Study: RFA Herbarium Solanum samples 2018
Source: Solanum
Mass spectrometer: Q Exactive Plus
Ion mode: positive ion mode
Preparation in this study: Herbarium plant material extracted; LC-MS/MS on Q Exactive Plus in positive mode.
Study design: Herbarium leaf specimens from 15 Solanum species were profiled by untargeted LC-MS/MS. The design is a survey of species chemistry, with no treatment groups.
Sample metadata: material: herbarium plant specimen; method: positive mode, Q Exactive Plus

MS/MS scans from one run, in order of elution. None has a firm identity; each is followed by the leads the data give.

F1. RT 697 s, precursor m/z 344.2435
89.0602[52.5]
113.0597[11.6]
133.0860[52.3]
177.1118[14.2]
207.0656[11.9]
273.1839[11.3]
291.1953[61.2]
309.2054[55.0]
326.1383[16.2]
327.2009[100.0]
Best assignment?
Best ion formula, uncertain: C18H34NO5+. This ion alone may not settle the call.

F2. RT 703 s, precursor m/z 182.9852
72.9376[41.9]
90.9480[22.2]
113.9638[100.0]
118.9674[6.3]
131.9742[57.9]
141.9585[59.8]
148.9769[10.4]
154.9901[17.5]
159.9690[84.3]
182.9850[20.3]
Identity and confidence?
Reads as inorganic or metal-containing ion.

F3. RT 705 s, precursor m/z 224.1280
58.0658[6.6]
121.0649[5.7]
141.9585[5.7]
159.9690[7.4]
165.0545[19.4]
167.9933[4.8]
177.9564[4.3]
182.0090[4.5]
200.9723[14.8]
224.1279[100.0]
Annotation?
Fragment formulas: 165.0545 C9H9O3+, 121.0649 C8H9O+, 58.0658 C3H8N+. Best ion formula, uncertain: C12H18NO3+.

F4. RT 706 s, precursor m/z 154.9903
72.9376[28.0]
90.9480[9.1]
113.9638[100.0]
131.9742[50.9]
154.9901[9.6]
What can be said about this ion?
Reads as inorganic or metal-containing ion.

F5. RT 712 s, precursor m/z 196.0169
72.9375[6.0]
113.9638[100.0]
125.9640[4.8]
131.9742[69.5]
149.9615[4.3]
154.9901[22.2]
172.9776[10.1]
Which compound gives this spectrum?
Reads as inorganic or metal-containing ion.

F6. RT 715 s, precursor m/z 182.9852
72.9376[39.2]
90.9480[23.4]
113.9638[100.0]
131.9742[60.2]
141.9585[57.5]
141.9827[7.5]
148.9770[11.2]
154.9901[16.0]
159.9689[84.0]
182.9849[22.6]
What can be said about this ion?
Reads as inorganic or metal-containing ion.

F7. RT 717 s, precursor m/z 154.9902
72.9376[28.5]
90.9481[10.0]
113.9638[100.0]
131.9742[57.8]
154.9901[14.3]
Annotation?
Reads as inorganic or metal-containing ion.

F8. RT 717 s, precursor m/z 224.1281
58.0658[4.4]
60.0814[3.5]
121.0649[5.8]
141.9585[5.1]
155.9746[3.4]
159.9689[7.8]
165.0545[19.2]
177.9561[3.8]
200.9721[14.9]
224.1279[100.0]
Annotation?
Assigned ions: 165.0545 C9H9O3+, 121.0649 C8H9O+. Best ion formula, uncertain: C12H18NO3+.

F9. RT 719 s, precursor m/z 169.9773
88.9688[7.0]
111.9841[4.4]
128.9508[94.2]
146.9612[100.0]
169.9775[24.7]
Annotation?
Reads as inorganic or metal-containing ion.

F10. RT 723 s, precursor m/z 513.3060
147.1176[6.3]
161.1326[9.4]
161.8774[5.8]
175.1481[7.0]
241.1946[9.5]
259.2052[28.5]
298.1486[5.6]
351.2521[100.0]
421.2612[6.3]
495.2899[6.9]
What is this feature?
Peaks explained: 351.2521 C21H35O4+, 259.2052 C18H27O+, 241.1946 C18H25+. Best ion formula, uncertain: C27H45O9+.

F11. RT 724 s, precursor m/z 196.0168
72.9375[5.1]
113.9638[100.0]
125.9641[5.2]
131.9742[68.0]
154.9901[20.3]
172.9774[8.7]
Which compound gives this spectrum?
Reads as inorganic or metal-containing ion.

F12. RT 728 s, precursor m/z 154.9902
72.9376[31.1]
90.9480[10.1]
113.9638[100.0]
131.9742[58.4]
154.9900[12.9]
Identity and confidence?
Reads as inorganic or metal-containing ion.

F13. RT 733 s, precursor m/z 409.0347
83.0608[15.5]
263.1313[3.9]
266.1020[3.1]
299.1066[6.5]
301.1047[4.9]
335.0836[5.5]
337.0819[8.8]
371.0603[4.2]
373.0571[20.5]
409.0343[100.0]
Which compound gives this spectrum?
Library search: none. No formula scored well. By mass alone: 83.0608 C4H7N2+.

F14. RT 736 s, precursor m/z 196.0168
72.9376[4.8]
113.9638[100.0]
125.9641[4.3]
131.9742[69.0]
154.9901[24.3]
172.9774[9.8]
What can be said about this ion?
Reads as inorganic or metal-containing ion.

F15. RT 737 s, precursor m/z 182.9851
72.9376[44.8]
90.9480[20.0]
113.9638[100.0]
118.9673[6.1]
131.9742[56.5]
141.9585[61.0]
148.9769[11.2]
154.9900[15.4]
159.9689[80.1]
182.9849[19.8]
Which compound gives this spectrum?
Reads as inorganic or metal-containing ion.

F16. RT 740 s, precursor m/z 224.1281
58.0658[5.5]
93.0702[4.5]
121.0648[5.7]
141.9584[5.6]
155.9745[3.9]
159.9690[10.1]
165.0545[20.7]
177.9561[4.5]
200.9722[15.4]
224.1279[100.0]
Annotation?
Peaks explained: 165.0545 C9H9O3+, 121.0648 C8H9O+. Best ion formula, uncertain: C12H18NO3+.

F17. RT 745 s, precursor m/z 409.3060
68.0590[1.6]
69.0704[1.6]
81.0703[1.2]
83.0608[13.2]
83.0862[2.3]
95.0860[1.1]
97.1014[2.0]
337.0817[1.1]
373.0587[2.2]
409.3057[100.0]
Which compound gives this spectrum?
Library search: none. Ranked ion formulas (unconfirmed): C23H41N2O4+ (51% of fragment height). The first would be C23H40N2O4 as [M+H]+. If C23H41N2O4+: fragment formulas: 97.1014 C7H13+, 83.0862 C6H11+, 83.0608 C4H7N2+, 69.0704 C5H9+.

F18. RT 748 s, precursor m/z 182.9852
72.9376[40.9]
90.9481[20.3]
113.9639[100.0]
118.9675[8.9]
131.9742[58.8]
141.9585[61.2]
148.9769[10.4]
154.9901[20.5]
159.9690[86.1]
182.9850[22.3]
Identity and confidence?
Reads as inorganic or metal-containing ion.

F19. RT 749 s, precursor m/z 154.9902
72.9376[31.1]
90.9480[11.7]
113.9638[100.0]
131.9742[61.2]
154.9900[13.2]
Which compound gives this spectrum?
Reads as inorganic or metal-containing ion.

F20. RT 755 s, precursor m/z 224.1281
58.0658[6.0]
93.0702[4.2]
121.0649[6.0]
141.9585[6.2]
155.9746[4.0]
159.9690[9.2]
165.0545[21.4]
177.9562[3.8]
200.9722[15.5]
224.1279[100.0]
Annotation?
Fragment formulas: 165.0545 C9H9O3+, 121.0649 C8H9O+. Best ion formula, uncertain: C12H18NO3+.

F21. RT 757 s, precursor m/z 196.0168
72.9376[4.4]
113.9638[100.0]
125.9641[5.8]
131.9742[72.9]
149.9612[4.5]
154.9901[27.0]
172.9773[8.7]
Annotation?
Reads as inorganic or metal-containing ion.

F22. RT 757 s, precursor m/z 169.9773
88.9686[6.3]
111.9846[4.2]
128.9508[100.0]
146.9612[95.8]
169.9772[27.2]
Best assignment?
Reads as inorganic or metal-containing ion.

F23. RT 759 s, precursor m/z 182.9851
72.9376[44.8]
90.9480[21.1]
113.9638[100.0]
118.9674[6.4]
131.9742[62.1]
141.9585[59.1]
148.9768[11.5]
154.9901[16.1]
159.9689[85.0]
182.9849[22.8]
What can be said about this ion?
Reads as inorganic or metal-containing ion.

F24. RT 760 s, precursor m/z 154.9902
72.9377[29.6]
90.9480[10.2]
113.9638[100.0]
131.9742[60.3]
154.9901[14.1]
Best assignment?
Reads as inorganic or metal-containing ion.

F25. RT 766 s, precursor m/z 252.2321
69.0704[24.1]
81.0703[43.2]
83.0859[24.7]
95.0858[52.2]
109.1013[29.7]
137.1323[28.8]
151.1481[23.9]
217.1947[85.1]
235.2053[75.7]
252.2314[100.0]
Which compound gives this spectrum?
Main product ions: 235.2053 C16H27O+, 217.1947 C16H25+, 137.1323 C10H17+, 109.1013 C8H13+, 95.0858 C7H11+, 81.0703 C6H9+. Ion C16H30NO+, likely [M+H]+ of C16H29NO; structure open.

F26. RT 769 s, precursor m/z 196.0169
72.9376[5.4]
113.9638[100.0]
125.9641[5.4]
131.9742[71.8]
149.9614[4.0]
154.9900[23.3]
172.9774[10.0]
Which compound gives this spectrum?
Reads as inorganic or metal-containing ion.

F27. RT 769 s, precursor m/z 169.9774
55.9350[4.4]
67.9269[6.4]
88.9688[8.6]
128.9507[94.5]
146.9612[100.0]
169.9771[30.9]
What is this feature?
Reads as inorganic or metal-containing ion.

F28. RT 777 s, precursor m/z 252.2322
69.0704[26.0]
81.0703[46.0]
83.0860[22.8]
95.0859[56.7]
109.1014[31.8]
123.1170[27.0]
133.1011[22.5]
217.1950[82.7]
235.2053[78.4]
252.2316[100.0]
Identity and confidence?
Fragment formulas: 235.2053 C16H27O+, 217.1950 C16H25+, 95.0859 C7H11+, 81.0703 C6H9+. Ion C16H30NO+, likely [M+H]+ of C16H29NO; structure open.

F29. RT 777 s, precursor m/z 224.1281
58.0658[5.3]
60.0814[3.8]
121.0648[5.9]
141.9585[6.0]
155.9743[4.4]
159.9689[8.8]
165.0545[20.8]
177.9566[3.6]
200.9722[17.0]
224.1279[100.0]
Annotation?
Main product ions: 165.0545 C9H9O3+, 121.0648 C8H9O+, 58.0658 C3H8N+. Best ion formula, uncertain: C12H18NO3+.

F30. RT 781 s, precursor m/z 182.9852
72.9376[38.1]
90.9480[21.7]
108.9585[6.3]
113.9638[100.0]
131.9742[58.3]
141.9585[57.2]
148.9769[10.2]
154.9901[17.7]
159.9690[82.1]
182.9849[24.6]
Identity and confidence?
Reads as inorganic or metal-containing ion.

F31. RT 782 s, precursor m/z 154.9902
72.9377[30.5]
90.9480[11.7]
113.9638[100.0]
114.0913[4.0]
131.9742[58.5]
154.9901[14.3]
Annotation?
Reads as inorganic or metal-containing ion.

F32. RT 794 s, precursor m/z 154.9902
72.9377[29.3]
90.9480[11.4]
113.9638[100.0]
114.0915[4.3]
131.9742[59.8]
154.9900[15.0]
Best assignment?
Reads as inorganic or metal-containing ion.

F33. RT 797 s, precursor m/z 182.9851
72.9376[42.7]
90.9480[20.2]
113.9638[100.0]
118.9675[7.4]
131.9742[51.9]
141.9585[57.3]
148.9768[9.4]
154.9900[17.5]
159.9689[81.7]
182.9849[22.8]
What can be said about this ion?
Reads as inorganic or metal-containing ion.

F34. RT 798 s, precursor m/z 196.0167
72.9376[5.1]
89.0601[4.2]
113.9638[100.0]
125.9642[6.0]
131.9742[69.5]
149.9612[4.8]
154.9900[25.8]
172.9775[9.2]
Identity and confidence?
Reads as inorganic or metal-containing ion.
